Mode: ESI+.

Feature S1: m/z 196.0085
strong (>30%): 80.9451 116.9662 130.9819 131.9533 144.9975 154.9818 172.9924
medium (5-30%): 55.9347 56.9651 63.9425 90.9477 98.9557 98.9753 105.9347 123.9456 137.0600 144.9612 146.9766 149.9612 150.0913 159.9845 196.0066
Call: Likely inorganic or metal-containing ion. Observed at 20 s.

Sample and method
Acquired on: Q Exactive
Run type: blank
Method: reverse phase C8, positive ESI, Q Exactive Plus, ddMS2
Title: Mice GIMap Large-Intestine Positive
Accession: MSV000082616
